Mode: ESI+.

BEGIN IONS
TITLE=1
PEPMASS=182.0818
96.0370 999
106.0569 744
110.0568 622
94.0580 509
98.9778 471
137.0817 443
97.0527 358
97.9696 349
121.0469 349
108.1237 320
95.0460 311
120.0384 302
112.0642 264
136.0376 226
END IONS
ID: Tentative composition C9H12NO3+. Some main peaks are unassigned, so the spectrum may be mixed. Retention 922 s.

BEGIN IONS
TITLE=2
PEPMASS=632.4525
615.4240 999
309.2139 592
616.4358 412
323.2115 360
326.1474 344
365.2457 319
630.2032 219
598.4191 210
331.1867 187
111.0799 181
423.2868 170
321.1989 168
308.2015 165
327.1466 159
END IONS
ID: Precursor loses NH3 to 615.4240. Retention 922 s.

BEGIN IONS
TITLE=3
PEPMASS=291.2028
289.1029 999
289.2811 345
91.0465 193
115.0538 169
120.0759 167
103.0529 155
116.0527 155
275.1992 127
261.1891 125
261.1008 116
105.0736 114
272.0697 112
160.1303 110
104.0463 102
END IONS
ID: Not annotated. Retention 924 s.

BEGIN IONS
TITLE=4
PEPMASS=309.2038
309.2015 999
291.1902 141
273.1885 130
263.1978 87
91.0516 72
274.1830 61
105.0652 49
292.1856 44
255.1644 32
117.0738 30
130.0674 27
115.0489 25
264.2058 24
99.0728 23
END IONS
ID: Tentative composition C16H30NaO4+. Another ion of the same compound would help confirm this. Retention 927 s.

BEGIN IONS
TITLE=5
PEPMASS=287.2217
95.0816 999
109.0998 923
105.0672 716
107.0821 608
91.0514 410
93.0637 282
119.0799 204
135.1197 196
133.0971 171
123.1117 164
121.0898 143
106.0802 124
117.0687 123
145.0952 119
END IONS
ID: The ion is C16H31O4+. Some main peaks are unassigned, so the spectrum may be mixed. Retention 928 s.

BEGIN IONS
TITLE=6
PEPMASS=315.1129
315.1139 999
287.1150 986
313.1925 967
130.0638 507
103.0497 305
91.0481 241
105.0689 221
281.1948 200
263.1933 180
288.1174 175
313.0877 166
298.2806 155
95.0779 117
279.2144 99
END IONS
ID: Tentative composition C20H15N2O2+. Retention 929 s.

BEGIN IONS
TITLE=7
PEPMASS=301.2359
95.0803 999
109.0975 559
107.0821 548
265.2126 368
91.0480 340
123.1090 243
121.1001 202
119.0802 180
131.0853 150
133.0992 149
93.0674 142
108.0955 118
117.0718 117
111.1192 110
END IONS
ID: Precursor loses 2 H2O to 265.2126. Retention 932 s.

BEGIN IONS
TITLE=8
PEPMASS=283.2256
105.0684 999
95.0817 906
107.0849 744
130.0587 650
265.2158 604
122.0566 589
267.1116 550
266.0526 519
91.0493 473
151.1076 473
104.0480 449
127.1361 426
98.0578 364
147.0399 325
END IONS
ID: Low-mass fragments fit 107.0849 C8H11+. Retention 934 s.

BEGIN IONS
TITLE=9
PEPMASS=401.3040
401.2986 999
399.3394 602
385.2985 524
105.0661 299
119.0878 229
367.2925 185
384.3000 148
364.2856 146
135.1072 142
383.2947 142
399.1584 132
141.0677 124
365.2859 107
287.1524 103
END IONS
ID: No confident match or formula. Retention 934 s.

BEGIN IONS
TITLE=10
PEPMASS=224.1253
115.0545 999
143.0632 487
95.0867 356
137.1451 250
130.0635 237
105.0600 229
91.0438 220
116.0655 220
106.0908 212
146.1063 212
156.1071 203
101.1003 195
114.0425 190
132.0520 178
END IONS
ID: Not annotated. Retention 935 s.

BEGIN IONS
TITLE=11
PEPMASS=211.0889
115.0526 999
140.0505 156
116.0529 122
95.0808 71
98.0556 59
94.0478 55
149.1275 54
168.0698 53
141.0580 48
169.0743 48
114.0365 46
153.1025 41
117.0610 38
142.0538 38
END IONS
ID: Candidate ion formulas, none certain: C10H15N2OS+, score 0.14. Retention 935 s.

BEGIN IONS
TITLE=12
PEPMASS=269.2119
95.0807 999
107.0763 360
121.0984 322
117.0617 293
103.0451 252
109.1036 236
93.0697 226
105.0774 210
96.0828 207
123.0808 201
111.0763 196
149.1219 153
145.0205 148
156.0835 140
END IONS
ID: Tentative composition C16H29O3+. The call may need more than this one scan. Some main peaks are unassigned, so the spectrum may be mixed. Retention 937 s.

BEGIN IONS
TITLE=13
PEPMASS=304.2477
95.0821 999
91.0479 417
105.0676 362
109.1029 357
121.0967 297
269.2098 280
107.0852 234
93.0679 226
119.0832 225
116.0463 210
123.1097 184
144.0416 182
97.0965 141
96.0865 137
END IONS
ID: Precursor loses H2O + NH3 to 269.2098. Retention 938 s.

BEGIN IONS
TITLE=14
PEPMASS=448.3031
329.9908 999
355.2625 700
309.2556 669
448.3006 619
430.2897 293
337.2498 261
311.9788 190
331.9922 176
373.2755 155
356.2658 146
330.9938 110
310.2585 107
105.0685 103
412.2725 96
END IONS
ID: Tentative composition C26H42NO5+. Retention 948 s.

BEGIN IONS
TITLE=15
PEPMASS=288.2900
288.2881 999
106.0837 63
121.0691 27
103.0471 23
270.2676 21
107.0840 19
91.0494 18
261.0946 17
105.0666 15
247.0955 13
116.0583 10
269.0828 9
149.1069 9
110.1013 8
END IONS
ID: Tentative composition C17H38NO2+. Retention 949 s.

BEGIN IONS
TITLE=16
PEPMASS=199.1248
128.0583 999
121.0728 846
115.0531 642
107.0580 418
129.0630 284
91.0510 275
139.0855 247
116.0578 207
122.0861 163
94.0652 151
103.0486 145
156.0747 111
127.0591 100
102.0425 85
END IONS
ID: Low-mass fragments fit 94.0652 C6H8N+. Retention 951 s.

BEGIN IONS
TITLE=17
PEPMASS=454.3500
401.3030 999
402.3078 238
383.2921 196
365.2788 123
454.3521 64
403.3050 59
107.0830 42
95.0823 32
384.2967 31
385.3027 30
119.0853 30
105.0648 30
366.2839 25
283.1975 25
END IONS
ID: Tentative composition C26H48NO5+. Retention 952 s.
Structure candidates for C26H44O5 [M+NH4]+, most likely first: CCC1C(O)C2C3CCC(C(C)CCC(=O)O)C3(C)CC(O)C2C2(C)CCC(O)CC12 0.06; CCOC(=O)CCC(C)C1CCC2C3C(O)C(O)C4CC(O)CCC4(C)C3CCC12C 0.06; CCC1C(O)C2C(CC(O)C3(C)C(C(C)CCC(=O)O)CCC23)C2(C)CCC(O)CC12 0.03; none of these 0.85
Peak formulas, by exact mass: 454.3521: C26H48NO5+ (precursor); 401.3030: C26H41O3+ loss of 2 H2O + NH3; 383.2921: C26H39O2+ loss of H9NO3

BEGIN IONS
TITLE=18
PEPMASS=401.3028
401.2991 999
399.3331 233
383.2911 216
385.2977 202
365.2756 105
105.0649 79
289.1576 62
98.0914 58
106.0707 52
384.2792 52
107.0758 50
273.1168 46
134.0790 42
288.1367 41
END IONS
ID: Precursor loses H2O to 383.2911. Low-mass fragments fit 105.0649 C3H9N2O2+. Retention 955 s.

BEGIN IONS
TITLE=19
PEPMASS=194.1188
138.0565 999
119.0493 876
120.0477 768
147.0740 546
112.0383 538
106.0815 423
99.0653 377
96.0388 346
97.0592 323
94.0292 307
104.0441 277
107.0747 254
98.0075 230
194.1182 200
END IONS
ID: Precursor loses C4H8 to 138.0565. Low-mass fragments fit 94.0292 C5H4NO+. Retention 958 s.

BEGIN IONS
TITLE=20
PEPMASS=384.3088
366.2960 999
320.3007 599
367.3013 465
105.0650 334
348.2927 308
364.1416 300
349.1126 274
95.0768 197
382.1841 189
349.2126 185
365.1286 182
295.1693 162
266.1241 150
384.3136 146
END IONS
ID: Precursor loses H2O to 366.2960. Low-mass fragments fit 105.0650 C3H9N2O2+. Retention 960 s.

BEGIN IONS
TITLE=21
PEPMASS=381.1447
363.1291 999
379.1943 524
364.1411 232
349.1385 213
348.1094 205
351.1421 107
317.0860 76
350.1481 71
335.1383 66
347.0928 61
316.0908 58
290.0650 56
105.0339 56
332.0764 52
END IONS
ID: Likely formula C21H20N2O5 ([M+H]+, ion C21H21N2O5+). Retention 962 s.

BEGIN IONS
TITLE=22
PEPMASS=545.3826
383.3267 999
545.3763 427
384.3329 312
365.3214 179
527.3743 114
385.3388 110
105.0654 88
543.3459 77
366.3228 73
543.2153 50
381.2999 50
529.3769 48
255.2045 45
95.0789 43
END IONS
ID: Tentative composition C33H53O6+. Retention 964 s.
Peak formulas, by exact mass: 545.3763: C33H53O6+ (precursor); 527.3743: C33H51O5+ loss of H2O; 383.3267: C27H43O+ loss of C6H10O5; 381.2999: C23H41O4+ loss of C10H12O2

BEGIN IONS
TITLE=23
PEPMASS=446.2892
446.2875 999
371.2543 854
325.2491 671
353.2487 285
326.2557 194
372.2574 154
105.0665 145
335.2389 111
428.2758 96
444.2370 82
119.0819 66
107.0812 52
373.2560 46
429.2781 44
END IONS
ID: Precursor loses H2O to 428.2758, C2H5NO2 to 371.2543. Retention 964 s.

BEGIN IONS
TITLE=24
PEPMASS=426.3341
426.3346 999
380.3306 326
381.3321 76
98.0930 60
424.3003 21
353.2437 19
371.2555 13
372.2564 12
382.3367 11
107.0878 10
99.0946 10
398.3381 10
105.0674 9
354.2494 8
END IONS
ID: Candidate ion formulas, none certain: C28H44NO2+, score 0.12. Retention 967 s.

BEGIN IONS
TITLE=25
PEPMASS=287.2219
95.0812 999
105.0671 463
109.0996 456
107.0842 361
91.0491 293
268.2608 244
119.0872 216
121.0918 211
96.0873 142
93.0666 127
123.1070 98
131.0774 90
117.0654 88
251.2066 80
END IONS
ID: The ion is C16H31O4+. Some main peaks are unassigned, so the spectrum may be mixed. Retention 969 s.

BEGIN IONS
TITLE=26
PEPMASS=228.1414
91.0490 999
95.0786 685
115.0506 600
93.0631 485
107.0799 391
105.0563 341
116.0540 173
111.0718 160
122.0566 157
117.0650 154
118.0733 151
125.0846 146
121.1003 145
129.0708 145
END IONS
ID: Low-mass fragments fit 121.1003 C9H13+, 117.0650 C4H9N2O2+, 107.0799 C3H11N2O2+. Retention 971 s.

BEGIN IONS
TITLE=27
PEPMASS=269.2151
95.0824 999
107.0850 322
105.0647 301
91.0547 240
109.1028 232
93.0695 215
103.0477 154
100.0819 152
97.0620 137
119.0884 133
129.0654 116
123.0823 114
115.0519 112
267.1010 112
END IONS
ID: Not annotated. Retention 973 s.

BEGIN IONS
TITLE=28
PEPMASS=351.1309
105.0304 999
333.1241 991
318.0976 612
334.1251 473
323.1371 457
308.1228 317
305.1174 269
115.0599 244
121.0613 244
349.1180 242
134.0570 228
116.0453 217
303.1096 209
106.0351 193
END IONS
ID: Precursor loses HNCO to 308.1228. Retention 977 s.

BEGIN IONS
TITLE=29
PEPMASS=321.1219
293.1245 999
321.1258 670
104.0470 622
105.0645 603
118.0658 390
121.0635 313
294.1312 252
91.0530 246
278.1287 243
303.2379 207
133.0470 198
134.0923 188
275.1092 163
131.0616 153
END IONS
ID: Precursor loses CO to 293.1245. Low-mass fragments fit 118.0658 C8H8N+, 105.0645 C3H9N2O2+. Retention 980 s.

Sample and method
Sample origin: Bacteria (unidentified marine isolate)
Acquired on: micrOTOF-Q II
Preparation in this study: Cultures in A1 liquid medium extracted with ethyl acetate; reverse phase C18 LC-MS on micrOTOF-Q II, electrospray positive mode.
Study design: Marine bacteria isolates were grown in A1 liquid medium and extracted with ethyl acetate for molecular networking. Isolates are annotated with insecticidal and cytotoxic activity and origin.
Medium: A1 liquid medium
Insecticidal activity class: C
Material: bacterial culture extract
Method: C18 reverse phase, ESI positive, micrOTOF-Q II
Extract: ethyl acetate
Data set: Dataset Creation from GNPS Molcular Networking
